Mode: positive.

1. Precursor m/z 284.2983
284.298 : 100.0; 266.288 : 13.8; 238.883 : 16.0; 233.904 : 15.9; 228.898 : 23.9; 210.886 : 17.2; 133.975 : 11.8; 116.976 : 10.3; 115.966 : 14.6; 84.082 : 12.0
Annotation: Reads as inorganic or metal-containing ion. RT = 9.3 min

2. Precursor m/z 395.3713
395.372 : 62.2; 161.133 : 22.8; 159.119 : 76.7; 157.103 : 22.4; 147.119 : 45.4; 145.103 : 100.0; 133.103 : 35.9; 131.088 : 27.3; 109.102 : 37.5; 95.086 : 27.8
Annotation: Tentative composition C29H47+. Likely class: Steroids and steroid derivatives. RT = 9.3 min.
Ranked candidates: 0.19 Ikshusterol, CCC(CCC(C)C1CCC2C3C(O)C=C4CC(O)CCC4(C)C3CCC12C)C(C)C as [M+H-2H2O]+; 0.04 Stigmast-4-ene-3,6-diol, CCC(CCC(C)C1CCC2C3CC(O)C4=CC(O)CCC4(C)C3CCC12C)C(C)C as [M+H-2H2O]+; 0.04 CCC(CCC(C)C1CCC2C3C=CC4=CC=CCC4(C)C3CCC12C)C(C)C as [M+H]+; 0.73 not listed
Assigned peaks: 395.372 precursor; 161.133 C12H17+; 159.119 C12H15+; 157.103 C12H13+; 147.119 C11H15+; 145.103 C11H13+; 133.103 C10H13+; 131.088 C10H11+; 109.102 C8H13+; 95.086 C7H11+

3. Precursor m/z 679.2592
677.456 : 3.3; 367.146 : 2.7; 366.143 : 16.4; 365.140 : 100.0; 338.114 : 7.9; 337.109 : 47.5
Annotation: Formula candidates: C33H43O15+ 0.41; C31H44NaO15+ 0.09. RT = 8.7 min

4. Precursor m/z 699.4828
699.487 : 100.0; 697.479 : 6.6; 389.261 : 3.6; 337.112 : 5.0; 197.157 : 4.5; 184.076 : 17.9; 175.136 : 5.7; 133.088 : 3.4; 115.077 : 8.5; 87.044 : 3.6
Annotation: Tentatively the lipid PC 30:4 (C38H68NO8P, [M+H]+). What was isolated is the M+1 isotope of that ion. RT = 9.1 min

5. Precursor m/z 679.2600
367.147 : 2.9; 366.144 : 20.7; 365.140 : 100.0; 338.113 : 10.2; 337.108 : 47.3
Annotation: Formula candidates: C33H43O15+ 0.42. RT = 8.7 min

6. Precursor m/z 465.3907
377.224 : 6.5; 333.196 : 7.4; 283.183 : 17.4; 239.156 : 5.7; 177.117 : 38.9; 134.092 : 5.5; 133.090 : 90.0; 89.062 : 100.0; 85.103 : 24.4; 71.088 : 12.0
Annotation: By mass alone: 85.103 C6H13+. RT = 7.4 min

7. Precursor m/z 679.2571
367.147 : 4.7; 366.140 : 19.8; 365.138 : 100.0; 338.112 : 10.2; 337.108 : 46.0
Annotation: Formula candidates: C33H43O15+ 0.26; C40H39O10+ 0.10. RT = 10.3 min

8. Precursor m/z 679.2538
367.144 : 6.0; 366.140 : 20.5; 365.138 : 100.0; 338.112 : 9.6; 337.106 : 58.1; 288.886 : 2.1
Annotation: Formula candidates: C40H39O10+ 0.17. RT = 10.8 min

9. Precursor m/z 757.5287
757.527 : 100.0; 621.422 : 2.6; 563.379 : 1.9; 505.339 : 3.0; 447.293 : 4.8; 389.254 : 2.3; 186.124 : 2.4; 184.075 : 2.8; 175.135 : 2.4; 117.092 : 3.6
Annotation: Tentative composition C42H75N2NaO6P+. Another ion of the same compound would help confirm this. RT = 9.4 min.
Assigned peaks: 757.527 precursor; 186.124 C11H17NNa+; 117.092 C6H13O2+

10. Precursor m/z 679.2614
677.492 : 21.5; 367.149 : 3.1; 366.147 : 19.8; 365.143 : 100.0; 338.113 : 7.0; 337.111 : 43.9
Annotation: Formula candidates: C33H43O15+ 0.25. RT = 8.0 min

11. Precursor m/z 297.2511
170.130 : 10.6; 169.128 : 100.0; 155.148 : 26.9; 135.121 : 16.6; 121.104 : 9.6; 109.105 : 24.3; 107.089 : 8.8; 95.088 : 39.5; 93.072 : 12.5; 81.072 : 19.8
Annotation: By mass alone: 93.072 C7H9+. RT = 7.0 min

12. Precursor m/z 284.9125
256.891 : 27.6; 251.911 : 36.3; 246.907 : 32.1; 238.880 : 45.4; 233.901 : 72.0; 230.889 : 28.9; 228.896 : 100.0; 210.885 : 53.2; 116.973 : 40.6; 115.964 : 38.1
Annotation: Reads as inorganic or metal-containing ion. RT = 10.7 min

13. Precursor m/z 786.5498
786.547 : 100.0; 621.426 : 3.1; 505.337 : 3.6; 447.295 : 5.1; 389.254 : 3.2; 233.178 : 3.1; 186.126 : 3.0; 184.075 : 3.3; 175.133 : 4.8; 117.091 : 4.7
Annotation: Tentative composition C44H78NNaO7P+. Another ion of the same compound would help confirm this. RT = 9.6 min.
Assigned peaks: 786.547 precursor; 186.126 C11H17NNa+; 175.133 C9H19O3+; 117.091 C6H13O2+

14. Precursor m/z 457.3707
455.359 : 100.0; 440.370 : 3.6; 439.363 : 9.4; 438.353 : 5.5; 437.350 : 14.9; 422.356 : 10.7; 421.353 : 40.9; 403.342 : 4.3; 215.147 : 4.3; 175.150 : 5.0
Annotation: Formula candidates: C27H53O3S+ 0.27. Precursor loses 2 H2O to 421.353. RT = 8.1 min

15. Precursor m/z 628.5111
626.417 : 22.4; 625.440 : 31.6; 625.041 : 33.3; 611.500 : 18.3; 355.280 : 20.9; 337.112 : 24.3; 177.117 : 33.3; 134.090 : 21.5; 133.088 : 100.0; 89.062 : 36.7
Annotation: By mass alone: 89.062 C4H9O2+. Possible markers: 89.062 (polyethylene glycol unit). RT = 8.1 min

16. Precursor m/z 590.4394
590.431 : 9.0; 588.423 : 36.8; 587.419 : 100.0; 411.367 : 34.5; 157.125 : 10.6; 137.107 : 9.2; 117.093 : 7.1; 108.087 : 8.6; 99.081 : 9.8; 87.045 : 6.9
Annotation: By mass alone: 117.093 C6H13O2+, 87.045 C4H7O2+. RT = 8.4 min

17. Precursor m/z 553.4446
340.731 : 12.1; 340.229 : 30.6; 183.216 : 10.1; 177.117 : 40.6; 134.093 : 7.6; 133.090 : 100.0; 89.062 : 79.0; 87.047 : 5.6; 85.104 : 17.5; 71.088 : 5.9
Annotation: Tentative composition C28H61N2O8+. Another ion of the same compound would help confirm this. Some main peaks are unassigned, so the spectrum may be mixed. RT = 7.5 min

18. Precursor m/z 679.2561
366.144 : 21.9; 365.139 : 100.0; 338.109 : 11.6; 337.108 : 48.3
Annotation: Formula candidates: C33H43O15+ 0.14. RT = 9.8 min

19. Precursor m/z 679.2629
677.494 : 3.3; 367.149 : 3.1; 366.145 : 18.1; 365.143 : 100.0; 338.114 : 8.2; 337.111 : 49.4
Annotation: Formula candidates: C33H43O15+ 0.22. RT = 8.2 min

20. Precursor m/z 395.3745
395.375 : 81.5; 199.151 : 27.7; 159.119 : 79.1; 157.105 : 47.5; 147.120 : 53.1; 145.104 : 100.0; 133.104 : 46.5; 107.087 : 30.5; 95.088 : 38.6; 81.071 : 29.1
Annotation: By mass alone: 107.087 C8H11+, 81.071 C6H9+. RT = 7.8 min

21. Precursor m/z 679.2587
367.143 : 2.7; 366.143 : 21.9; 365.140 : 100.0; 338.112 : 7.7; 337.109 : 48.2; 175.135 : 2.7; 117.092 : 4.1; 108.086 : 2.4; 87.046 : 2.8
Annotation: Formula candidates: C33H43O15+ 0.48; C31H44NaO15+ 0.16. RT = 9.0 min

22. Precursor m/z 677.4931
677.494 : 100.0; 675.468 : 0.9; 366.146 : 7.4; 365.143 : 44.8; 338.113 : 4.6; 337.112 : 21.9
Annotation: Formula candidates: C40H70O6P+ 0.10. RT = 7.8 min

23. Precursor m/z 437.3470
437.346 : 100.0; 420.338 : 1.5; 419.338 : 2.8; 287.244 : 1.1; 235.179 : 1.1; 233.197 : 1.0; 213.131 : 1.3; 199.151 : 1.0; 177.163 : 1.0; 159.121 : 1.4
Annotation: Ion formula C30H45O2+; adduct and structure open. This scan alone may not settle the call. RT = 8.9 min

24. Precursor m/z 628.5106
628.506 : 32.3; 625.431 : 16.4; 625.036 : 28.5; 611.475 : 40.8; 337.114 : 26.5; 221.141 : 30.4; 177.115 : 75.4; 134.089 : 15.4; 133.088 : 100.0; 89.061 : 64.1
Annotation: By mass alone: 89.061 C4H9O2+. Possible markers: 89.061 (polyethylene glycol unit). RT = 8.1 min

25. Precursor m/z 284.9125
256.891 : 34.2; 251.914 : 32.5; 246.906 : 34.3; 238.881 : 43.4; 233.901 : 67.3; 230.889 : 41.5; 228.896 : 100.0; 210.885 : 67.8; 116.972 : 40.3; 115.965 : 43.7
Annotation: Reads as inorganic or metal-containing ion. RT = 10.2 min

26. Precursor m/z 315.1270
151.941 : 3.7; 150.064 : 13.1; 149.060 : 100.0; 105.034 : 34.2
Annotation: Likely Diethylene glycol dibenzoate, O=C(OCCOCCOC(=O)c1ccccc1)c1ccccc1 or a close isomer (C18H18O5, [M+H]+). RT = 10.3 min.
Ranked candidates for C18H18O5 [M+H]+: 0.45 Diethylene glycol dibenzoate, O=C(OCCOCCOC(=O)c1ccccc1)c1ccccc1; 0.55 not listed
Assigned peaks: 149.060 C9H9O2+; 105.034 C7H5O+

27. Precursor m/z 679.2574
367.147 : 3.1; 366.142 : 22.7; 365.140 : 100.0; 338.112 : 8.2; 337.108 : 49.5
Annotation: Formula candidates: C33H43O15+ 0.28. RT = 9.2 min

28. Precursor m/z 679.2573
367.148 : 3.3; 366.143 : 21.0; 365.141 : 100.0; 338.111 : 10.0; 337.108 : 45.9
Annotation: Formula candidates: C33H43O15+ 0.29; C31H44NaO15+ 0.10. RT = 9.2 min

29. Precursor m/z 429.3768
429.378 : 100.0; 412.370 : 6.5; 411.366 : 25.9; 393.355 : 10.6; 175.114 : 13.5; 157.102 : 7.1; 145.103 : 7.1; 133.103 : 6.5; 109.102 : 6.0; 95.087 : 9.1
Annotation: [M+H]+ of C29H48O2; a weak lead is CCC(CCC(C)C1CCC2C3C(=O)C=C4CC(O)CCC4(C)C3CCC12C)C(C)C or something close to it. Likely class: Steroids and steroid derivatives. RT = 9.4 min.
Ranked candidates for C29H48O2 [M+H]+: 0.24 CCC(CCC(C)C1CCC2C3C(=O)C=C4CC(O)CCC4(C)C3CCC12C)C(C)C; 0.10 6alpha-hydroxystigmast-4-en-3-one, CCC(CCC(C)C1CCC2C3CC(O)C4=CC(=O)CCC4(C)C3CCC12C)C(C)C; 0.05 CCC(CCC(C)C1CCC2C3C(C=O)=C4CC(O)CCC4(C)C3CCC12C)C(C)C; 0.61 not listed
Assigned peaks: 429.378 precursor; 411.366 C29H47O+ (H2O lost); 393.355 C29H45+ (2 H2O lost); 157.102 C12H13+; 145.103 C11H13+; 133.103 C10H13+; 109.102 C8H13+; 95.087 C7H11+

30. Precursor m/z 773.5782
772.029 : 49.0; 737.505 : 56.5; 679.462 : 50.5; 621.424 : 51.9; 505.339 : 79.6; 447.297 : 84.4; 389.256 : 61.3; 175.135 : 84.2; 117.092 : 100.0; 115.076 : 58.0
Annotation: No annotation. RT = 9.7 min

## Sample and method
Organism: Homo sapiens
Acquired on: maXis
Preparation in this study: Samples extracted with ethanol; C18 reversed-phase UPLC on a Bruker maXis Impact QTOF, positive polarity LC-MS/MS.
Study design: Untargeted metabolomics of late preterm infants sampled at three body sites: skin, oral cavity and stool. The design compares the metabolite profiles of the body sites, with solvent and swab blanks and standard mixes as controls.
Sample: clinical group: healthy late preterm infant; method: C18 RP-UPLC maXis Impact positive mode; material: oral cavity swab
